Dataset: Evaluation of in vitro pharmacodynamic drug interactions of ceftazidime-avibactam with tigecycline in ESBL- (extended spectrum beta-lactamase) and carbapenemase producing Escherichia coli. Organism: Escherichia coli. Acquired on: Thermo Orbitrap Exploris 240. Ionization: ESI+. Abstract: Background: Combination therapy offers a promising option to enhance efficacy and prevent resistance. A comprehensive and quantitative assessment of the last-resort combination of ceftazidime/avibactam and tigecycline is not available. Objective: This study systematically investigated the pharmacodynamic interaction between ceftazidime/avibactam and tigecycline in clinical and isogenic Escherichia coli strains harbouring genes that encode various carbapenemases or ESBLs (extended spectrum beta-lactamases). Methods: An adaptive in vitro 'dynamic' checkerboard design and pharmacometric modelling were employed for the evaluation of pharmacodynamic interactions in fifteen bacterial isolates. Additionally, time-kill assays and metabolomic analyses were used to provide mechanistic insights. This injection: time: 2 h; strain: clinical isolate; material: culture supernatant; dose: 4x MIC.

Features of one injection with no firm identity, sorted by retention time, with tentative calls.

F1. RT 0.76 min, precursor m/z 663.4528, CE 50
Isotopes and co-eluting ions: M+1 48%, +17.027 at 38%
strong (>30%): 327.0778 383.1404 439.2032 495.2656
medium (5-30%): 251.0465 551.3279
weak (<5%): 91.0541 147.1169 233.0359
Tentative formulas, best first: C42H64O4P+ (98% of fragment height). The first would be C42H63O4P as [M+H]+. Under C42H64O4P+: fragments: 551.3279 C34H48O4P+, 495.2656 C30H40O4P+, 439.2032 C26H32O4P+, 383.1404 C22H24O4P+, 327.0778 C18H16O4P+, 251.0465 C12H12O4P+, 147.1169 C11H15+, 91.0541 C7H7+. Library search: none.

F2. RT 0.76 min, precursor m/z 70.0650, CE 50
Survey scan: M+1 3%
strong (>30%): 70.0651 [C4H8N+ (precursor)]
weak (<5%): 41.0386 [C3H5+ (CH3N lost)] 43.0542 [C3H7+ (HCN lost)] 68.0493
The ion is C4H8N+.

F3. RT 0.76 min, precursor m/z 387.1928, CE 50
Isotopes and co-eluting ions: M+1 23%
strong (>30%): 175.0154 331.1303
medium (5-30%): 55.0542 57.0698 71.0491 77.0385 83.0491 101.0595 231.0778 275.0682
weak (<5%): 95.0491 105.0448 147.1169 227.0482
Tentative composition C21H27N2O5+.

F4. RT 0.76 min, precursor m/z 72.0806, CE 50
strong (>30%): 55.0542 [C4H7+ (NH3 lost)] 72.0807 [C4H10N+ (precursor)]
medium (5-30%): 57.0573
The ion is C4H10N+.

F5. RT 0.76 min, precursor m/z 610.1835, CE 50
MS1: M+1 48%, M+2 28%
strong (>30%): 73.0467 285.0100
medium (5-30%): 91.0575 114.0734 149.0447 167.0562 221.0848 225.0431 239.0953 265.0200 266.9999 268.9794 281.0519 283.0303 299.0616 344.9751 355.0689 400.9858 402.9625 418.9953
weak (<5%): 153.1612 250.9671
Likely siloxane background ion.

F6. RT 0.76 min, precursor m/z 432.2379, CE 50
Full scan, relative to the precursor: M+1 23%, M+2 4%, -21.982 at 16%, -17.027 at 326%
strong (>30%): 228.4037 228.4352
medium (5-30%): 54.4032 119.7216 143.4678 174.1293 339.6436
Tentative composition C24H34NO6+. This scan alone may not settle the call. Some main peaks are unassigned, so the spectrum may be mixed.

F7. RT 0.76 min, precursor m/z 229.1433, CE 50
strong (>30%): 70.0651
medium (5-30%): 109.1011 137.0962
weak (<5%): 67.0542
Small ions: 137.0962 C9H13O+, 109.1011 C8H13+, 70.0651 C4H8N+. No confident formula. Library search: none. The spectrum may be mixed.

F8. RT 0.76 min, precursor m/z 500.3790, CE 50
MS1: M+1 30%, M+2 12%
strong (>30%): 59.0490 [C3H7O+]
medium (5-30%): 57.0702 [C4H9+] 117.0915 [C6H13O2+]
weak (<5%): 89.0595 [C4H9O2+] 431.2852
[M+NH4]+ of C24H50O9; best candidate, uncertain: PPG (8), CC(O)COC(C)COC(C)COC(C)COC(C)COC(C)COC(C)COC(C)CO. This spectrum alone may not be enough to confirm it.
Candidates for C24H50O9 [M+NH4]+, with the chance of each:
- PPG (8), CC(O)COC(C)COC(C)COC(C)COC(C)COC(C)COC(C)COC(C)CO, p=59%
- other, p=41%

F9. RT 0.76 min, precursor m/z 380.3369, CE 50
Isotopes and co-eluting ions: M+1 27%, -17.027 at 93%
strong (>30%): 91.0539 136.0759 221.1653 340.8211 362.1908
Tentative composition C20H46NO5+. This scan alone may not settle the call. Some main peaks are unassigned, so the spectrum may be mixed.

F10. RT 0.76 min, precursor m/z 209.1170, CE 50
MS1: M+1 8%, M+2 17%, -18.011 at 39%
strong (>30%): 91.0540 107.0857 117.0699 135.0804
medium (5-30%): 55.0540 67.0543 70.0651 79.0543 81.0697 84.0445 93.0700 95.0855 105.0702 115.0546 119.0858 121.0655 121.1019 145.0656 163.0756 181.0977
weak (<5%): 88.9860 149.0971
Mass differences fit C2H6O to 163.0756. Small ions: 135.0804 C9H11O+, 119.0858 C9H11+, 117.0699 C9H9+, 107.0857 C8H11+, 105.0702 C8H9+, 95.0855 C7H11+, 93.0700 C7H9+, 91.0540 C7H7+, 81.0697 C6H9+, 79.0543 C6H7+, 70.0651 C4H8N+, 67.0543 C5H7+, 55.0540 C4H7+. No confident formula. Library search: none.

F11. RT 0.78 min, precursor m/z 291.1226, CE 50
strong (>30%): 98.0964 105.0333 [C7H5O+ (C9H14O4 lost)]
medium (5-30%): 55.0542 [C4H7+] 67.0543 [C5H7+] 77.0386 [C6H5+] 79.0541 [C6H7+] 91.0542 [C7H7+] 109.0649 [C7H9O+ (C9H10O4 lost)] 111.0443 [C6H7O2+ (C10H12O3 lost)] 119.0861 [C9H11+ (C7H8O5 lost)] 173.0594 [C11H9O2+ (C5H10O3 lost)] 185.0960 [C13H13O+ (C3H6O4 lost)] 203.1067 [C13H15O2+ (C3H4O3 lost)] 231.1019 [C14H15O3+ (C2H4O2 lost)]
weak (<5%): 81.0701 [C6H9+] 93.0698 [C7H9+ (C9H10O5 lost)] 146.8339 186.0248 220.9426
Tentative composition C16H19O5+. The spectrum may be mixed.

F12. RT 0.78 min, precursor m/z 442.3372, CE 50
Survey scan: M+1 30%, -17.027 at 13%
strong (>30%): 59.0490 [C3H7O+]
medium (5-30%): 57.0336 [C3H5O+] 87.0817 117.0916 [C6H13O2+]
[M+NH4]+ of C21H44O8; best candidate, uncertain: PPG (7), CC(O)COC(C)COC(C)COC(C)COC(C)COC(C)COC(C)CO. Class: Organooxygen compounds.
Candidates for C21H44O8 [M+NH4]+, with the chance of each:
- PPG (7), CC(O)COC(C)COC(C)COC(C)COC(C)COC(C)COC(C)CO, p=64%
- other, p=36%

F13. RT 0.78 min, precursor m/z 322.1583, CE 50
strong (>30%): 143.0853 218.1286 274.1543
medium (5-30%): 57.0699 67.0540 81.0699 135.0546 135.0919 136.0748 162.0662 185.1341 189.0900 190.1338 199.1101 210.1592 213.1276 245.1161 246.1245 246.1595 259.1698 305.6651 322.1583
Mass differences fit CH4S to 274.1543. Tentative formulas, best first: C16H24N3O2S+ (73% of fragment height). The first would be C16H23N3O2S as [M+H]+. Under C16H24N3O2S+: fragments: 274.1543 C15H20N3O2+, 246.1595 C14H20N3O+, 218.1286 C12H16N3O+, 213.1276 C15H17O+, 210.1592 C11H20N3O+, 190.1338 C11H16N3+, 189.0900 C12H13O2+, 162.0662 C8H8N3O+, 143.0853 C11H11+, 136.0748 C8H10NO+, 135.0919 C8H11N2+, 135.0546 C7H7N2O+, 81.0699 C6H9+, 67.0540 C5H7+, 57.0699 C4H9+. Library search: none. The spectrum may be mixed.

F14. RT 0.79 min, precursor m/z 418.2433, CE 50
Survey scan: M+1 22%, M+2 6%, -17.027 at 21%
strong (>30%): 112.1120 146.0961 203.1069 [C13H15O2+] 259.1805
medium (5-30%): 56.0495 59.0875 66.8967 105.0702 [C8H9+] 117.0696 [C9H9+] 119.0855 [C9H11+] 125.0935 129.0705 [C10H9+] 170.8662 174.1274 [C12H16N+] 202.0031 272.1440
Tentative composition C20H36NO8+. This scan alone may not settle the call.

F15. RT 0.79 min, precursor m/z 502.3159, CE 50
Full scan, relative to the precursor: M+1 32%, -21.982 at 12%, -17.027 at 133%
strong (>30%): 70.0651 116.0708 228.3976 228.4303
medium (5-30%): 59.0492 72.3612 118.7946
Tentative composition C29H44NO6+. Some main peaks are unassigned, so the spectrum may be mixed.
